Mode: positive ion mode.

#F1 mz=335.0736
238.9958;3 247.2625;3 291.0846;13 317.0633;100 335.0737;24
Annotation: Best ion formula, uncertain: C14H16NaO8+. It comes off at 7.0 min.
Annotated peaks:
  291.0846 = C13H16NaO6+ (loss of CO2)
  317.0633 = C14H14NaO7+ (loss of H2O)
  335.0737 = C14H16NaO8+ (precursor)

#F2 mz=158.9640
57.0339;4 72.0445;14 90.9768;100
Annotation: Likely inorganic or metal-containing ion. It comes off at 22.2 min.

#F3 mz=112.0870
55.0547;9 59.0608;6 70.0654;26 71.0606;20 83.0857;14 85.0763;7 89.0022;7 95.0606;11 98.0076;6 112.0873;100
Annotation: Losses from the precursor: NH3 to 95.0606, HCN to 85.0763. Low-mass fragments fit 95.0606 C5H7N2+, 85.0763 C4H9N2+, 83.0857 C6H11+, 71.0606 C3H7N2+, 70.0654 C4H8N+, 59.0608 C2H7N2+, 55.0547 C4H7+. It comes off at 22.3 min.

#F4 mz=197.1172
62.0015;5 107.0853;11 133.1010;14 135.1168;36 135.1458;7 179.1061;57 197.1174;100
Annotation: [M+H]+ of C11H16O3, probably Loliolide, CC1(C)CC(O)CC2(C)OC(=O)C=C12. It comes off at 12.3 min.
Possible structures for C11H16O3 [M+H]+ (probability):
  Loliolide, CC1(C)CC(O)CC2(C)OC(=O)C=C12: 78%
  something else: 22%
Annotated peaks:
  107.0853 = C8H11+ (loss of C3H6O3)
  133.1010 = C10H13+ (loss of CH2O2 + H2O)
  135.1168 = C10H15+ (loss of CH2O3)
  179.1061 = C11H15O2+ (loss of H2O)
  197.1174 = C11H17O3+ (precursor)

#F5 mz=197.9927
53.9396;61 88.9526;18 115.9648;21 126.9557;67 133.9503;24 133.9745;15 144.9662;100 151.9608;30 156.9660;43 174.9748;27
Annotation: Likely inorganic or metal-containing ion. It comes off at 24.9 min.

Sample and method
Species: Camellia sinensis
Acquired on: Thermo Q-Exactive Focus
Preparation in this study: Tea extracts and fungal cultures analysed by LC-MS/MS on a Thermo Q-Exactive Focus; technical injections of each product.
Treatment: Fuzhuan brick tea
Time: 1 years storage
Factory: Hunan Yiyang Tea Factory Co. Ltd
Material: dark tea leaves
Title: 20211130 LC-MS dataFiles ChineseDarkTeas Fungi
